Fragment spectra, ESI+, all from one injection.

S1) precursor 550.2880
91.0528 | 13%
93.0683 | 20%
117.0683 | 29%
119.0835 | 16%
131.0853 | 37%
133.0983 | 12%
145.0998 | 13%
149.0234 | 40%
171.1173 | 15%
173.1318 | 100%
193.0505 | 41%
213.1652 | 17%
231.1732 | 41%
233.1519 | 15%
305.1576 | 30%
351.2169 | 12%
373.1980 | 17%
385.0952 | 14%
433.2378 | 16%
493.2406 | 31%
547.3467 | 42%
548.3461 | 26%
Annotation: Small ions: 173.1318 C13H17+, 145.0998 C11H13+, 131.0853 C10H11+. Observed at 3.8 min.

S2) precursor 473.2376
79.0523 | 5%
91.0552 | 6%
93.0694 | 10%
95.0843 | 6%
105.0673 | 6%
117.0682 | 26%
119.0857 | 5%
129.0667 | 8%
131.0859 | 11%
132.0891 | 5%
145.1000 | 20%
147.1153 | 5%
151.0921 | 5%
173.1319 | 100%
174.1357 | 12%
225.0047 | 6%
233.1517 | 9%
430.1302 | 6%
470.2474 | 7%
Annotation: Composition C23H37O10+; not identified further. A better scan would help confirm this. Confidence 0.96. Observed at 3.8 min.
Annotated peaks: 93.0694: C7H9+; 95.0843: C7H11+; 117.0682: C9H9+; 119.0857: C9H11+; 145.1000: C11H13+; 147.1153: C11H15+; 173.1319: C13H17+; 233.1517: C15H21O2+

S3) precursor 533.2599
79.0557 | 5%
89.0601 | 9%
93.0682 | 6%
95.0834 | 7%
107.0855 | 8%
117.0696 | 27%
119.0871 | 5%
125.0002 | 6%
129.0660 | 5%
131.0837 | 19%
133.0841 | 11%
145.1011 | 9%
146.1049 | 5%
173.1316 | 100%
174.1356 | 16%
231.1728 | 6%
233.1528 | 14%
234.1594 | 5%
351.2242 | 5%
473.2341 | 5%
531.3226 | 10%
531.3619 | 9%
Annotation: Small ions: 173.1316 C13H17+, 117.0696 C9H9+, 107.0855 C8H11+. Observed at 3.8 min.

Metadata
Organism or sample type: Homo sapiens
Instrument: maXis
Study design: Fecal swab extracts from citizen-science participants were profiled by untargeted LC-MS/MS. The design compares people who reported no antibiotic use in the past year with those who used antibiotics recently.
Extract: 90% ethanol
Method: RP C18 LC-MS/MS positive, maXis qTOF
Material: feces (swab extract)
Dataset: AMG 500 antibiotics 09222016
Keywords: Fecal, American Gut, antibiotic
